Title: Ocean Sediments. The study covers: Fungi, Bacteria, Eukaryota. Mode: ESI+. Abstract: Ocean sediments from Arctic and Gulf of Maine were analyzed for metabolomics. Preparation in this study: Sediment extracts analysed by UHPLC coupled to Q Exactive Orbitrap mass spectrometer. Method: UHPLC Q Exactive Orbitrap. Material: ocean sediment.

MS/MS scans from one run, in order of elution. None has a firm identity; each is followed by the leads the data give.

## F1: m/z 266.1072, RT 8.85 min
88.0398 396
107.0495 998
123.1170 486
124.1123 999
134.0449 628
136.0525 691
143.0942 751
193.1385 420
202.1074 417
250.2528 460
By mass alone: 124.1123 C8H14N+, 123.1170 C9H15+, 107.0495 C7H7O+, 88.0398 C3H6NO2+. Formula: undetermined. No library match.

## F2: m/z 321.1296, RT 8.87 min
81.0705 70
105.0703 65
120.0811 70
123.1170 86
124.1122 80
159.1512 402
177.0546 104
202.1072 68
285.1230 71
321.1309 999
By mass alone: 123.1170 C9H15+, 120.0811 C8H10N+, 105.0703 C8H9+, 81.0705 C6H9+. Often a marker: 120.0811 (phenylalanine immonium); isomers are possible. Formula: undetermined. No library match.

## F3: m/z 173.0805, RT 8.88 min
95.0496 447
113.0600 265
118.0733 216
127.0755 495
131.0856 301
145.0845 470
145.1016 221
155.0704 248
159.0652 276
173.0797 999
Mass differences fit H2O to 155.0704, CH2O2 to 127.0755, C2H4O2 to 113.0600. By mass alone: 155.0704 C8H11O3+, 127.0755 C7H11O2+, 113.0600 C6H9O2+, 95.0496 C6H7O+. Formula: undetermined. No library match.

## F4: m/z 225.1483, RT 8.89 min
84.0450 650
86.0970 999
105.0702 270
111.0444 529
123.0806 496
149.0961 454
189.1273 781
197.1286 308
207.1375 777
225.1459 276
Mass differences fit H2O to 207.1375, 2 H2O to 189.1273. By mass alone: 149.0961 C10H13O+, 123.0806 C8H11O+, 111.0444 C6H7O2+, 105.0702 C8H9+, 86.0970 C5H12N+. Often a marker: 86.0970 (leucine or isoleucine immonium); isomers are possible. Formula: undetermined. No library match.

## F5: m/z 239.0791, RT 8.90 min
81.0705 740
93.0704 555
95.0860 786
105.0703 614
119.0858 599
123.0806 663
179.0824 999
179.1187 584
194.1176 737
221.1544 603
By mass alone: 123.0806 C8H11O+, 119.0858 C9H11+, 105.0703 C8H9+, 93.0704 C7H9+, 81.0705 C6H9+. Formula: undetermined. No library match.

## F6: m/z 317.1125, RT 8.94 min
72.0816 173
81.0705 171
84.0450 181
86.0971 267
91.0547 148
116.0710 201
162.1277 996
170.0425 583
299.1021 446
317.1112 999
Mass differences fit H2O to 299.1021. By mass alone: 162.1277 C11H16N+, 116.0710 C5H10NO2+, 91.0547 C7H7+, 86.0971 C5H12N+, 84.0450 C4H6NO+, 81.0705 C6H9+. Often a marker: 86.0971 (leucine or isoleucine immonium), 84.0450 (glutamate or glutamine fragment); isomers are possible. Formula: undetermined. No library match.

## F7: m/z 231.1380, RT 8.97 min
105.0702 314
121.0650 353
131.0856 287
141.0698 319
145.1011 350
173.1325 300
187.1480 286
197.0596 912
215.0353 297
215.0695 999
Mass differences fit CO2 to 187.1480. By mass alone: 173.1325 C13H17+, 145.1011 C11H13+, 141.0698 C11H9+, 131.0856 C10H11+, 121.0650 C8H9O+, 105.0702 C8H9+. Formula: undetermined. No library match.

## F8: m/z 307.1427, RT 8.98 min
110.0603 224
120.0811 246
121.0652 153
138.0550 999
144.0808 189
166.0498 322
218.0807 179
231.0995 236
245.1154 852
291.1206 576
Probably not a sample metabolite as such: calcium adduct ion, CaC13H26NO3Na+. Confidence 0.52.

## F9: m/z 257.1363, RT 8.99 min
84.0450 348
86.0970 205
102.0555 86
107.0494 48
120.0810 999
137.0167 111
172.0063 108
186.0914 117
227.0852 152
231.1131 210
Best ion formula, uncertain: C16H18NO2+. What was isolated is the M+1 isotope of that ion. Confidence 0.85.

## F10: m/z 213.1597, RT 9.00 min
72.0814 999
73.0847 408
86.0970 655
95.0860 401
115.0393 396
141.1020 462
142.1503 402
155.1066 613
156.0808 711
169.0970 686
Best ion formula, uncertain: C11H21N2O2+. Confidence 0.79.
Peaks:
m/z 72.0814 C4H10N+
m/z 86.0970 C5H12N+
m/z 95.0860 C7H11+
m/z 141.1020 C7H13N2O+
m/z 155.1066 C9H15O2+
m/z 169.0970 C8H13N2O2+

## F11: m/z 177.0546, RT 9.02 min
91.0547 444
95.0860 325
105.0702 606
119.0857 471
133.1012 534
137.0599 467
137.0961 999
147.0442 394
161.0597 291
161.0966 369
Ion formula C10H9O3+; adduct and structure open. Some main peaks are unassigned, so the spectrum may be mixed.

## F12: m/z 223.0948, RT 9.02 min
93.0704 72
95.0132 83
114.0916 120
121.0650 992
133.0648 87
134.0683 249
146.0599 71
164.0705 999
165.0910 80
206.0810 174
By mass alone: 121.0650 C8H9O+, 114.0916 C6H12NO+, 93.0704 C7H9+. Formula: undetermined. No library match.

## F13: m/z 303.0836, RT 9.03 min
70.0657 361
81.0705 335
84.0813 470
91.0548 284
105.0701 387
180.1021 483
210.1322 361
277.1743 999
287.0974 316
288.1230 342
By mass alone: 105.0701 C8H9+, 91.0548 C7H7+, 84.0813 C5H10N+, 81.0705 C6H9+, 70.0657 C4H8N+. Often a marker: 91.0548 (benzyl or tropylium), 84.0813 (lysine or pipecolate immonium), 70.0657 (proline immonium); isomers are possible. Formula: undetermined. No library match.

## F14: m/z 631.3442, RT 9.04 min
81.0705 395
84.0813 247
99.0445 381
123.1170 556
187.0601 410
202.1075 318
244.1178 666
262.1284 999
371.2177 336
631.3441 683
By mass alone: 123.1170 C9H15+, 99.0445 C5H7O2+, 84.0813 C5H10N+, 81.0705 C6H9+. Often a marker: 84.0813 (lysine or pipecolate immonium); isomers are possible. Formula candidates: C30H51N2O12+ 0.26. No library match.

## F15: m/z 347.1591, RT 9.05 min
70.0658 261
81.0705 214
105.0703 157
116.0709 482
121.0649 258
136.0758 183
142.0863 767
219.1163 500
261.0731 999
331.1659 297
By mass alone: 142.0863 C7H12NO2+, 136.0758 C8H10NO+, 121.0649 C8H9O+, 116.0709 C5H10NO2+, 105.0703 C8H9+, 81.0705 C6H9+, 70.0658 C4H8N+. Often a marker: 136.0758 (tyrosine immonium), 70.0658 (proline immonium); isomers are possible. Formula: undetermined. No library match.

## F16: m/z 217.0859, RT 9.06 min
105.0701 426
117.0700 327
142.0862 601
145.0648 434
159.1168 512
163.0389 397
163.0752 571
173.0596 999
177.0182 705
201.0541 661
Best ion formula, uncertain: C13H13O3+. Confidence 0.78.
Peaks:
m/z 105.0701 C8H9+
m/z 117.0700 C9H9+
m/z 145.0648 C10H9O+
m/z 163.0389 C9H7O3+
m/z 163.0752 C10H11O2+
m/z 173.0596 C11H9O2+
m/z 201.0541 C12H9O3+

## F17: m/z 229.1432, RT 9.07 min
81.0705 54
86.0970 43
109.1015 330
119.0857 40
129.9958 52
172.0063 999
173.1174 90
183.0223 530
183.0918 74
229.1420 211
Ion formula C12H21O4+; adduct and structure open. This scan alone may not settle the call. Some main peaks are unassigned, so the spectrum may be mixed.

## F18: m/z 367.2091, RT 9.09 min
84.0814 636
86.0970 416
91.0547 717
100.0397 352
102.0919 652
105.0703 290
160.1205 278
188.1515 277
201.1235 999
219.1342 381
By mass alone: 105.0703 C8H9+, 102.0919 C5H12NO+, 100.0397 C4H6NO2+, 91.0547 C7H7+, 86.0970 C5H12N+, 84.0814 C5H10N+. Often a marker: 91.0547 (benzyl or tropylium), 86.0970 (leucine or isoleucine immonium), 84.0814 (lysine or pipecolate immonium); isomers are possible. Formula: undetermined. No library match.

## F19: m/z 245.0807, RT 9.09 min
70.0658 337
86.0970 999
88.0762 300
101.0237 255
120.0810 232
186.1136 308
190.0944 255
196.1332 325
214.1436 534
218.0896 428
By mass alone: 101.0237 C4H5O3+, 88.0762 C4H10NO+, 86.0970 C5H12N+, 70.0658 C4H8N+. Often a marker: 86.0970 (leucine or isoleucine immonium), 70.0658 (proline immonium); isomers are possible. Formula: undetermined. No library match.

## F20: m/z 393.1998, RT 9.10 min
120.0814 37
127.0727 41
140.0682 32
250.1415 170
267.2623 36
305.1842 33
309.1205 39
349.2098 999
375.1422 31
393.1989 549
C18H30N2NaO6+; most likely C18H30N2O6 as [M+Na]+. No structure assigned. Class: Carboxylic acids and derivatives. Confidence 0.75.
Peaks:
m/z 127.0727 C5H12NaO2+
m/z 250.1415 C12H21NNaO3+
m/z 349.2098 C17H30N2NaO4+
m/z 393.1989 C18H30N2NaO6+ (precursor)

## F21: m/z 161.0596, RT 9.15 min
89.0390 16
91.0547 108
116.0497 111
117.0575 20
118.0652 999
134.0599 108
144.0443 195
Best ion formula, uncertain: C10H9O2+. Some main peaks are unassigned, so the spectrum may be mixed.

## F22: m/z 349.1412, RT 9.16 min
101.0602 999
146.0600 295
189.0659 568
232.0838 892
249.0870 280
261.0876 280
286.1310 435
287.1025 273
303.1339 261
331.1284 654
Likely metal adduct ion. Confidence 0.52.

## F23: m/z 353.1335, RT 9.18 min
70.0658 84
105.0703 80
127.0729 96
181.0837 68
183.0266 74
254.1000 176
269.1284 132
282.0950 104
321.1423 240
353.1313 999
By mass alone: 105.0703 C8H9+, 70.0658 C4H8N+. Often a marker: 70.0658 (proline immonium); isomers are possible. Formula: undetermined. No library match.

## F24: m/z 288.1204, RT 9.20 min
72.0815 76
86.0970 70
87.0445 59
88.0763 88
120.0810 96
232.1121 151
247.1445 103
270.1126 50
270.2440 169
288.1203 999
C14H19NNaO4+; most likely C14H19NO4 as [M+Na]+. No structure assigned. Class: Carboxylic acids and derivatives. Another ion of the same compound would help confirm this. Confidence 0.89.
Peaks:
m/z 72.0815 C4H10N+
m/z 86.0970 C5H12N+
m/z 87.0445 C4H7O2+
m/z 88.0763 C4H10NO+
m/z 120.0810 C8H10N+
m/z 288.1203 C14H19NNaO4+ (precursor)

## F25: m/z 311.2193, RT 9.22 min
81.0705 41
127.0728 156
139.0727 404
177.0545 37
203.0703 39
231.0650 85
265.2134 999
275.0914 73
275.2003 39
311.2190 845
Mass differences fit CH2O2 to 265.2134. Formula: undetermined. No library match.

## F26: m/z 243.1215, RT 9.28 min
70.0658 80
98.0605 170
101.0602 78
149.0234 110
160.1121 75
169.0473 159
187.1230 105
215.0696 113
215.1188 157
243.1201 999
By mass alone: 101.0602 C5H9O2+, 98.0605 C5H8NO+, 70.0658 C4H8N+. Often a marker: 70.0658 (proline immonium); isomers are possible. Formula: undetermined. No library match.

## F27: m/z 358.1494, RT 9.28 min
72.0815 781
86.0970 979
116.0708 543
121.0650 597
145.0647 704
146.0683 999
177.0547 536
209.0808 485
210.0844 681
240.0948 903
By mass alone: 145.0647 C10H9O+, 121.0650 C8H9O+, 116.0708 C5H10NO2+, 86.0970 C5H12N+, 72.0815 C4H10N+. Often a marker: 86.0970 (leucine or isoleucine immonium); isomers are possible. Formula: undetermined. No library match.

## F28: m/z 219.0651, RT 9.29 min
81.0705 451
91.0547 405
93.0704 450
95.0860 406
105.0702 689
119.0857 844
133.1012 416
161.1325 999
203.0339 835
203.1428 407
By mass alone: 105.0702 C8H9+, 95.0860 C7H11+, 93.0704 C7H9+, 91.0547 C7H7+, 81.0705 C6H9+. Often a marker: 91.0547 (benzyl or tropylium); isomers are possible. Formula: undetermined. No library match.

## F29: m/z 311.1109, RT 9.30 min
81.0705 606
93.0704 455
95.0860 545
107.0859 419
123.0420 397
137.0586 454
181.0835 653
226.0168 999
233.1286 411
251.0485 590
By mass alone: 107.0859 C8H11+, 95.0860 C7H11+, 93.0704 C7H9+, 81.0705 C6H9+. Formula: undetermined. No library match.

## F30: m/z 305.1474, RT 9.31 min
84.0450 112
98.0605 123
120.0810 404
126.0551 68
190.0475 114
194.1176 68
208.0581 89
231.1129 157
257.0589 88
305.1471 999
By mass alone: 126.0551 C6H8NO2+, 120.0810 C8H10N+, 98.0605 C5H8NO+, 84.0450 C4H6NO+. Often a marker: 120.0810 (phenylalanine immonium), 84.0450 (glutamate or glutamine fragment); isomers are possible. Formula: undetermined. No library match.

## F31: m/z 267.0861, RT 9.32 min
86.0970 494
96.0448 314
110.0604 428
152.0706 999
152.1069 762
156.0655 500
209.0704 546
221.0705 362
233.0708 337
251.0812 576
By mass alone: 156.0655 C7H10NO3+, 110.0604 C6H8NO+, 96.0448 C5H6NO+, 86.0970 C5H12N+. Often a marker: 86.0970 (leucine or isoleucine immonium); isomers are possible. Formula: undetermined. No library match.

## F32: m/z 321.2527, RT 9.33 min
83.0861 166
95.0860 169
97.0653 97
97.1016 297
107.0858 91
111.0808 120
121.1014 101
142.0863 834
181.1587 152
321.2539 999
Best ion formula, uncertain: C19H33N2O2+. Confidence 0.78.
Peaks:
m/z 83.0861 C6H11+
m/z 95.0860 C7H11+
m/z 97.0653 C6H9O+
m/z 97.1016 C7H13+
m/z 107.0858 C8H11+
m/z 111.0808 C7H11O+
m/z 121.1014 C9H13+
m/z 142.0863 C7H12NO2+
m/z 181.1587 C12H21O+
m/z 321.2539 C19H33N2O2+ (precursor)

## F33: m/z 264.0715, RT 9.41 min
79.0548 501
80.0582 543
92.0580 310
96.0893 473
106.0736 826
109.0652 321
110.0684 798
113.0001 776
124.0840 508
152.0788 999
Formula: undetermined. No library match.

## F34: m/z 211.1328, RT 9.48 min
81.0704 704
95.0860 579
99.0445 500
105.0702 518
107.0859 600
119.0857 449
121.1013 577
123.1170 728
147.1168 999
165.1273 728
Ion formula C12H19O3+; adduct and structure open. Confidence 1.00.
Peaks:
m/z 81.0704 C6H9+
m/z 95.0860 C7H11+
m/z 99.0445 C5H7O2+
m/z 105.0702 C8H9+
m/z 107.0859 C8H11+
m/z 119.0857 C9H11+
m/z 121.1013 C9H13+
m/z 123.1170 C9H15+
m/z 147.1168 C11H15+
m/z 165.1273 C11H17O+
